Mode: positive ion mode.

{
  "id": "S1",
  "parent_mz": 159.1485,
  "ions": {"142.1227": [999, "C8H16NO+ (loss of NH3)"], "141.1103": 719, "116.1071": [683, "C6H14NO+ (loss of C2H5N)"], "141.1387": [498, "C8H17N2+ (loss of H2O)"], "141.1022": 474, "98.0964": [438, "C6H12N+ (loss of C2H7NO)"], "72.0807": [159, "C4H10N+ (loss of C4H9NO)"], "115.0949": 156, "115.1231": [118, "C6H15N2+ (loss of C2H4O)"], "114.0550": 91, "114.0909": [76, "C6H12NO+ (loss of C2H7N)"], "95.9101": 60, "85.9704": 56, "71.0950": 54, "64.9836": 51}
}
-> C8H19N2O+; most likely C8H18N2O as [M+H]+. No structure assigned. Elutes at 10.4 min.

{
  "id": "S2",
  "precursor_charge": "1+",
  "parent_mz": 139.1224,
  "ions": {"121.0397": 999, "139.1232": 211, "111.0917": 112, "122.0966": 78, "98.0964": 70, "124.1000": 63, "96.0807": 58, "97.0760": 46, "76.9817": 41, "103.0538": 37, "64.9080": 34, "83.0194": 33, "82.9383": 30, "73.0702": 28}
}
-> Best ion formula, uncertain: C8H15N2+. This spectrum alone may not be enough to confirm it. Much of the strong signal is not assigned to this ion. Elutes at 9.8 min.

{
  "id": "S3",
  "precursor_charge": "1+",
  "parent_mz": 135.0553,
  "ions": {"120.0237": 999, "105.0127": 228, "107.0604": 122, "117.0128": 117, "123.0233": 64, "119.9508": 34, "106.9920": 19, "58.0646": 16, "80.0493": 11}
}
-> C7H7N2O+; most likely C7H6N2O as [M+H]+. No structure assigned. Much of the strong signal is not assigned to this ion. Elutes at 11.0 min.

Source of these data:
Source given for the study: environmental samples
Mass spectrometer: LTQ Orbitrap Velos Pro
Sample: setting: West Elk stream; treatment: DBNPA biocide; material: stream water; time: day 21; microcosm type: biotic; health: hydraulic fracturing unimpacted
Title: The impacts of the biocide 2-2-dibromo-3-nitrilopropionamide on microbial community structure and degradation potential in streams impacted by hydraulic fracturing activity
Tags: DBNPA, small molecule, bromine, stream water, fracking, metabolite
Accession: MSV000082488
